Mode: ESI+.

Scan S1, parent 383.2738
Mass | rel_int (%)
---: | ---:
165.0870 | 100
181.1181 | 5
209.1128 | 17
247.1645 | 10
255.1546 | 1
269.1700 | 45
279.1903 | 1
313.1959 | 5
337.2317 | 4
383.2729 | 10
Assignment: Formula candidates: C20H40NaO5+ (90% of fragment height). Eluted at 486 s.

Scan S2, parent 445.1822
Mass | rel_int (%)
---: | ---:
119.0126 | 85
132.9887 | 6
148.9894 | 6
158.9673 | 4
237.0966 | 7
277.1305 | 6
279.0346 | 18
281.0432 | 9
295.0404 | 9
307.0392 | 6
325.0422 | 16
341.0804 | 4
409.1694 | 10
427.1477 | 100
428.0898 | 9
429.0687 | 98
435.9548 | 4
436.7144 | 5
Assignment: The ion is C24H29O8+. A better scan would help confirm this. Much of the strong signal is not assigned to this ion. Eluted at 465 s.

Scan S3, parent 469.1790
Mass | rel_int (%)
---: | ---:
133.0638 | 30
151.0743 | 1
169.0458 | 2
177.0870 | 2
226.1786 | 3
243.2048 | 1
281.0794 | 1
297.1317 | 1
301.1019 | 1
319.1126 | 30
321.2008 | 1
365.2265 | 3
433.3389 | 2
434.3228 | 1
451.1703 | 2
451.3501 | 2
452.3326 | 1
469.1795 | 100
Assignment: Tentative composition C24H30NaO8+. A better scan would help confirm this. Confidence 0.79. Eluted at 550 s.
Assigned peaks: 469.1795 C24H30NaO8+ (precursor); 451.1703 C24H28NaO7+ loss of H2O; 319.1126 C15H20NaO6+ loss of C9H10O2; 301.1019 C15H18NaO5+ loss of C9H12O3; 177.0870 C9H14NaO2+; 169.0458 C6H10NaO4+; 133.0638 C9H9O+

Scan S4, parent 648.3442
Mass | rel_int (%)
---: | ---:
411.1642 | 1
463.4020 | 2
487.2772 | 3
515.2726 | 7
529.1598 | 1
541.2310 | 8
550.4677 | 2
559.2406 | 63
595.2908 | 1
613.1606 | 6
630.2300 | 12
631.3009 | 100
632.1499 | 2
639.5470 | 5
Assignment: The ion is C33H50N3O10+. A better scan would help confirm this. Much of the strong signal is not assigned to this ion. Eluted at 543 s.

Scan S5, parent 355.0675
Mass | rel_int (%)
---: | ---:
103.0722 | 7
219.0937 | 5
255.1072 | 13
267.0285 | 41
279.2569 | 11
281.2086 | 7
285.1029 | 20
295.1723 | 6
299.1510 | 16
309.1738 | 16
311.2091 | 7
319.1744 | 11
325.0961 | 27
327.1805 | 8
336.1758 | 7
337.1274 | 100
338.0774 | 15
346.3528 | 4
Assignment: Likely siloxane background ion. A better scan would help confirm this. Confidence 0.93. Eluted at 482 s.

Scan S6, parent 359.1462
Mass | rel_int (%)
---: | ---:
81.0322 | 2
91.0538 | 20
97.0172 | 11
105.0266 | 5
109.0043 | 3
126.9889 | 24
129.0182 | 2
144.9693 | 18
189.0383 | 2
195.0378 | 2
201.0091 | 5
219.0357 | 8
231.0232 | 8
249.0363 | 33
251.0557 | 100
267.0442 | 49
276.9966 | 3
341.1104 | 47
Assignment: Tentative composition C20H23O6+. A better scan would help confirm this. Much of the strong signal is not assigned to this ion. Eluted at 488 s.

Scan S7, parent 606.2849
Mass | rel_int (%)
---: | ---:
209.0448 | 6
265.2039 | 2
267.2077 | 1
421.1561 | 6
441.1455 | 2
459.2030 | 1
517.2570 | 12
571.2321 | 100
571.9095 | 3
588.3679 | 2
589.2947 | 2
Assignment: The ion is C31H44NO11+. A better scan would help confirm this. Much of the strong signal is not assigned to this ion. Eluted at 549 s.

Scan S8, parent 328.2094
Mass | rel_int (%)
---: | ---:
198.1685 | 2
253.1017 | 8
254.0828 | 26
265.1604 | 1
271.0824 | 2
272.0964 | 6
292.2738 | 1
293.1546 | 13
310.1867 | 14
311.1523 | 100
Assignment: Tentative composition C17H30NO5+. A better scan would help confirm this. Much of the strong signal is not assigned to this ion. Eluted at 545 s.

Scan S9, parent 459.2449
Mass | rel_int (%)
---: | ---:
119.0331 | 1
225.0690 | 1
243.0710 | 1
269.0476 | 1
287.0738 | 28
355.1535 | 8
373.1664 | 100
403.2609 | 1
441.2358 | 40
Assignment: The ion is C25H35N2O6+. A better scan would help confirm this. Eluted at 559 s.

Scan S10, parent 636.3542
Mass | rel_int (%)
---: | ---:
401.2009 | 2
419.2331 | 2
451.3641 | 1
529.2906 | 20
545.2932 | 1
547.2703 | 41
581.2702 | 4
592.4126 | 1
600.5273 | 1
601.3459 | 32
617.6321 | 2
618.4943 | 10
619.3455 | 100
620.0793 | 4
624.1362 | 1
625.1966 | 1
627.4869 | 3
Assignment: The ion is C30H54NO13+. A better scan would help confirm this. Much of the strong signal is not assigned to this ion. Eluted at 528 s.

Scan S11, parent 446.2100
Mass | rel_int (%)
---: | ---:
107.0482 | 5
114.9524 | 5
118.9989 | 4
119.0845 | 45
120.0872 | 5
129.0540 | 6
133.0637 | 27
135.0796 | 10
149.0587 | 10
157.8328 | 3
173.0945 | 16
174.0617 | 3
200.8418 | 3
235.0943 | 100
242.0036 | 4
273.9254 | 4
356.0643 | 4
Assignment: Small ions: 135.0796 C9H11O+, 129.0540 C6H9O3+, 119.0845 C9H11+, 107.0482 C7H7O+. Formula candidates: C19H32N3O9+ (78% of fragment height); C22H33NNaO7+ (74% of fragment height). Eluted at 543 s.

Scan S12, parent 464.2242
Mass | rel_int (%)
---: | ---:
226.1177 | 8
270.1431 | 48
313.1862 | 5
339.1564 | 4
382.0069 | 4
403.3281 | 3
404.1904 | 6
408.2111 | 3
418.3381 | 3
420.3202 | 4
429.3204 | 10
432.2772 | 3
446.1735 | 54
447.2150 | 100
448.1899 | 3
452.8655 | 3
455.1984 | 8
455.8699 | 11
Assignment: Tentative composition C24H34NO8+. A better scan would help confirm this. Much of the strong signal is not assigned to this ion. Eluted at 495 s.

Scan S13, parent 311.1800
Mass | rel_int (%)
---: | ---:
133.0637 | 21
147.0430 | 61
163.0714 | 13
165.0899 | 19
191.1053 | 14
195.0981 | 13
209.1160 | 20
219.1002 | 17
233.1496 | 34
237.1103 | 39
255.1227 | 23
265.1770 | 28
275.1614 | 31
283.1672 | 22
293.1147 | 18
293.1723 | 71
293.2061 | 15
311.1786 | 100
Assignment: Unassigned. Eluted at 546 s.

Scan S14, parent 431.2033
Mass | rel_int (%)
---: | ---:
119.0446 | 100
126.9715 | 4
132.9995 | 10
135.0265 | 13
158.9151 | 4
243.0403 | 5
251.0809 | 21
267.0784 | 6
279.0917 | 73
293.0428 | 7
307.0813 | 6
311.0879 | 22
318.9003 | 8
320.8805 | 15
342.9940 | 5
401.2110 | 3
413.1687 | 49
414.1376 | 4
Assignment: The ion is C24H31O7+. A better scan would help confirm this. Much of the strong signal is not assigned to this ion. Eluted at 485 s.

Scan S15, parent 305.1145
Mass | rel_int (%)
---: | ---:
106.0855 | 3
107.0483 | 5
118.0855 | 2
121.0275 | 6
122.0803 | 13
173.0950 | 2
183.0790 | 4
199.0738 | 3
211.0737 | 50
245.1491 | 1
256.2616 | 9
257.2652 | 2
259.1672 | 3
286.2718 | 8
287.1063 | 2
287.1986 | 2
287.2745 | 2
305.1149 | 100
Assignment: Tentative composition C20H17O3+. A better scan would help confirm this. Confidence 0.87. Eluted at 566 s.
Assigned peaks: 305.1149 C20H17O3+ (precursor); 211.0737 C14H11O2+ loss of C6H6O; 199.0738 C13H11O2+ loss of C7H6O; 183.0790 C13H11O+ loss of C7H6O2; 121.0275 C7H5O2+ loss of C13H12O; 107.0483 C7H7O+ loss of C13H10O2

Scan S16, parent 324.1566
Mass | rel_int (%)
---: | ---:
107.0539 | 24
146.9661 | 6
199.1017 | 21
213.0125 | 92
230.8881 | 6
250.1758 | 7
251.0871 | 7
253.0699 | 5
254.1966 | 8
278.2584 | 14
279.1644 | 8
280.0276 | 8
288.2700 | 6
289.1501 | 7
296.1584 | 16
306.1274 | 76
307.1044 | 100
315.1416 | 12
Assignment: Tentative composition C20H22NO3+. A better scan would help confirm this. Much of the strong signal is not assigned to this ion. Eluted at 499 s.

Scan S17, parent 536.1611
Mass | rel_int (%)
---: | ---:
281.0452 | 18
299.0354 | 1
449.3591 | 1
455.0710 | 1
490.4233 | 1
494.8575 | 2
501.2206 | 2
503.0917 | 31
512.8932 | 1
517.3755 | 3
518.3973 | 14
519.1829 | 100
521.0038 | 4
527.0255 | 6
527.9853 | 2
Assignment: Likely siloxane background ion. A better scan would help confirm this. Confidence 0.93. Eluted at 473 s.

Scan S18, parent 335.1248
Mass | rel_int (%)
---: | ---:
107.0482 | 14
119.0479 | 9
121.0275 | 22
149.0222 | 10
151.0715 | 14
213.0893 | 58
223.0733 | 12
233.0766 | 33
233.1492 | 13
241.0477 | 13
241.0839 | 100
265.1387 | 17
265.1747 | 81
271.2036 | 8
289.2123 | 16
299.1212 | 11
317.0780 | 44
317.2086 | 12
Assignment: Tentative composition C21H19O4+. Eluted at 554 s.

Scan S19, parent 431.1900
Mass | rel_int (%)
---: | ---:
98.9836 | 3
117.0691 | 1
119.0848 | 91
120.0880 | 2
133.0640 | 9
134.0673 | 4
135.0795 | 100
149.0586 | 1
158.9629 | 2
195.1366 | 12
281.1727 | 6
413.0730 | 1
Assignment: Small ions: 135.0795 C9H11O+, 119.0848 C9H11+. Formula candidates: C24H28N2NaO4+ (94% of fragment height). Eluted at 556 s.

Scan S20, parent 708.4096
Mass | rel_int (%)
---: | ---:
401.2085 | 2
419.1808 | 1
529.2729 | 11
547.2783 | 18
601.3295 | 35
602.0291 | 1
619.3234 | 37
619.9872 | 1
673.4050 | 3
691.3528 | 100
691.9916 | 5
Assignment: The ion is C34H62NO14+. A better scan would help confirm this. Eluted at 552 s.

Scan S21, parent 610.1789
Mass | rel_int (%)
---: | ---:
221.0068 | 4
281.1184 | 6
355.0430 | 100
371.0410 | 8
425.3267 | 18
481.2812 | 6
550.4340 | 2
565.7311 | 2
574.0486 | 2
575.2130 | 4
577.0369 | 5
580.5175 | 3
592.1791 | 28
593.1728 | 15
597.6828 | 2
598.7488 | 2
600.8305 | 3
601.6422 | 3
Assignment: Likely siloxane background ion. A better scan would help confirm this. Confidence 0.93. Eluted at 480 s.

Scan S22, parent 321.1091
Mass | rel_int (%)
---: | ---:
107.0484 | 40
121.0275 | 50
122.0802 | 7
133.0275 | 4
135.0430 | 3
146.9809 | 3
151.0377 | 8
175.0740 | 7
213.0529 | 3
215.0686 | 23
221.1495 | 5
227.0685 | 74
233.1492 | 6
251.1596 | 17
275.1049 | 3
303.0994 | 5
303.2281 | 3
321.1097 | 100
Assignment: C20H17O4+; most likely C20H16O4 as [M+H]+. No structure assigned. Confidence 0.89. Eluted at 562 s.
Assigned peaks: 321.1097 C20H17O4+ (precursor); 303.0994 C20H15O3+ loss of H2O; 227.0685 C14H11O3+ loss of C6H6O; 215.0686 C13H11O3+ loss of C7H6O; 213.0529 C13H9O3+ loss of C7H8O; 175.0740 C11H11O2+ loss of C9H6O2; 151.0377 C8H7O3+ loss of C12H10O; 135.0430 C8H7O2+ loss of C12H10O2; 133.0275 C8H5O2+ loss of C12H12O2; 121.0275 C7H5O2+; 107.0484 C7H7O+

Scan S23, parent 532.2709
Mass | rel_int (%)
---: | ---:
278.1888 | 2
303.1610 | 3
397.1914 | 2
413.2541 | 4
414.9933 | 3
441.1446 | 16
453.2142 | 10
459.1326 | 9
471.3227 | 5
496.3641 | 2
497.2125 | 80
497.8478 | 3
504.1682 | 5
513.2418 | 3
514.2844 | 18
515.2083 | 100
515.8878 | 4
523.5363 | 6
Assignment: Tentative composition C25H42NO11+. This ion alone may not settle the call. Much of the strong signal is not assigned to this ion. Eluted at 525 s.

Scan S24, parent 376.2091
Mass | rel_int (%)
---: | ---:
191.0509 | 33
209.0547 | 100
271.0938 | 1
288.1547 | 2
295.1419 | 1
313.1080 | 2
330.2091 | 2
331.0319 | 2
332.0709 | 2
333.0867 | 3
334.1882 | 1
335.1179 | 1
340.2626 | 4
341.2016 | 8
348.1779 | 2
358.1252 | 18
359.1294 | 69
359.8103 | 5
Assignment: The ion is C21H30NO5+. A better scan would help confirm this. Much of the strong signal is not assigned to this ion. Eluted at 462 s.

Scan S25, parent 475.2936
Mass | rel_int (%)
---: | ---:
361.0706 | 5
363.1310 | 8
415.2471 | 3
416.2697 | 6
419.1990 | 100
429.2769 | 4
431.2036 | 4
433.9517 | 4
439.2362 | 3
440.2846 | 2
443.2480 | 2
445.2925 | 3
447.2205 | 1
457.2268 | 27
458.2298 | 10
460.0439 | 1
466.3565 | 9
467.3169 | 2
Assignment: Tentative composition C28H44O4P+. A better scan would help confirm this. Much of the strong signal is not assigned to this ion. Eluted at 478 s.

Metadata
Sample origin: Homo sapiens
MS platform: LTQ Orbitrap Velos
Preparation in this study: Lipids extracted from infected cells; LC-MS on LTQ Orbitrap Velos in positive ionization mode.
Time: 36 h post-infection
Dose: MOI 5
Treatment: mock infection
Material: cells
Method: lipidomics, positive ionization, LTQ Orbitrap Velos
Strain: 2B4
Study: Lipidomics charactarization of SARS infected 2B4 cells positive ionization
Tags: proteomics
